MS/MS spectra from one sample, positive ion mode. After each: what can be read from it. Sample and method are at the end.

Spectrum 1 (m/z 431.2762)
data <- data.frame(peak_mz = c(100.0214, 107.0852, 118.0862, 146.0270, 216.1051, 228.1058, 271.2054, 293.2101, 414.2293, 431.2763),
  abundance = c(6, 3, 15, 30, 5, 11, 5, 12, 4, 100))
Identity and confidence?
Best ion formula, uncertain: C24H40NaO5+. This scan alone may not settle the call. tR 4.3 min.

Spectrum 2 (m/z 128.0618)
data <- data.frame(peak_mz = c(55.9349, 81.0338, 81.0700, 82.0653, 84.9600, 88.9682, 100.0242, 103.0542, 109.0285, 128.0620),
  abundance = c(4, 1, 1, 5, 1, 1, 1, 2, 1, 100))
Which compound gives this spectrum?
Likely inorganic or metal-containing ion. This scan alone may not settle the call. tR 4.3 min.

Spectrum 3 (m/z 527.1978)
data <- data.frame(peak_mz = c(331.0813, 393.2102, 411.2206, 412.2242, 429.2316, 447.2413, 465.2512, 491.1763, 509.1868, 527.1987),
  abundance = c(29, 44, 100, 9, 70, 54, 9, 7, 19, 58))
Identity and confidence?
Losses from the precursor: H2O to 509.1868, SO3 to 447.2413. Tentative formulas, best first: C25H36ClN2O6S+ (93% of fragment height). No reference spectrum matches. tR 4.3 min.

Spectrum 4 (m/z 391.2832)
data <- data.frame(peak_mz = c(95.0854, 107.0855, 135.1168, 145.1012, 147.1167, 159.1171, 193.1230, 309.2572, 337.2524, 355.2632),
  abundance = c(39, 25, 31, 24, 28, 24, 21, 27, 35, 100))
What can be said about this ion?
Losses from the precursor: 2 H2O to 355.2632, 3 H2O to 337.2524. Fragments with one fitting formula: 159.1171 C12H15+, 147.1167 C11H15+, 145.1012 C11H13+, 135.1168 C10H15+, 107.0855 C8H11+, 95.0854 C7H11+. No formula scored well. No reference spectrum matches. tR 4.3 min.

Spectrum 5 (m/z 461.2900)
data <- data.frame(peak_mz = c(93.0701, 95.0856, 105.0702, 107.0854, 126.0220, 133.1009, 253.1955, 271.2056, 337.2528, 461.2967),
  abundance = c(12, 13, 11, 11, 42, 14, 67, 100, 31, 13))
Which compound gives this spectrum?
Best ion formula, uncertain: C27H41O6+. tR 4.3 min.
Assigned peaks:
- m/z 93.0701 C7H9+
- m/z 95.0856 C7H11+
- m/z 105.0702 C8H9+
- m/z 107.0854 C8H11+
- m/z 133.1009 C10H13+
- m/z 253.1955 C19H25+
- m/z 271.2056 C19H27O+
- m/z 337.2528 C24H33O+

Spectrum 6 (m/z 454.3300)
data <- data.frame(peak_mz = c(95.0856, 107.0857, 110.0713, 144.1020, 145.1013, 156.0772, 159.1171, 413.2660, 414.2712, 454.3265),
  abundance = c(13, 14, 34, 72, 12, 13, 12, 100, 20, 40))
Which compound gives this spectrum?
Fragments with one fitting formula: 159.1171 C12H15+, 145.1013 C11H13+, 144.1020 C7H14NO2+, 110.0713 C5H8N3+, 107.0857 C8H11+, 95.0856 C7H11+. No formula scored well. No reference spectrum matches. tR 4.3 min.

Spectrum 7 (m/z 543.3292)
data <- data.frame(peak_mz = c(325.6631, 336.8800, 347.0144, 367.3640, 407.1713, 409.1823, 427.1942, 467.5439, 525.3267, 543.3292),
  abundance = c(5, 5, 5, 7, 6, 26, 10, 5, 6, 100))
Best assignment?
Best ion formula, uncertain: C30H48NaO7+. This scan alone may not settle the call. tR 4.3 min.

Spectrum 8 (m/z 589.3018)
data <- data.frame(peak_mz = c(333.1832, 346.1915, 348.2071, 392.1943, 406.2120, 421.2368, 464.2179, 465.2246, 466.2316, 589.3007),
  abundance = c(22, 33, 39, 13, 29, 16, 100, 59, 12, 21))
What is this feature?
Ion C33H41N4O6+, likely [M+H]+ of C33H40N4O6; structure open. Likely class: Tetrapyrroles and derivatives. tR 4.3 min.
Possible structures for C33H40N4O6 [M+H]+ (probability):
- 0.10 CC=C1C(=CC2=NC(=Cc3[nH]c(CC4NC(=O)C(CC)=C4C)c(C)c3CCC(=O)O)C(CCC(=O)O)=C2C)NC(=O)C1C (in silico)
- 0.90 none of these
Assigned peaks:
- m/z 333.1832 C21H23N3O+•
- m/z 346.1915 C22H24N3O+
- m/z 348.2071 C22H26N3O+
- m/z 392.1943 C20H28N2O6+•
- m/z 406.2120 C24H28N3O3+
- m/z 421.2368 C27H33O4+
- m/z 464.2179 C26H30N3O5+
- m/z 465.2246 C26H31N3O5+•
- m/z 589.3007 precursor

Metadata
Organism: Mus musculus
MS platform: Q Exactive
Treatment: MV
Sleep: sleep deprivation
Strain: C57BL/6N
Latitude and longitude as deposited: 42.06 N, 87.67 W
Extract: methanol-water (1:1)
Time: pre sleep deprivation
Method: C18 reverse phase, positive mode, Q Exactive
Material: stool
Dataset: ONR Primary - Stool
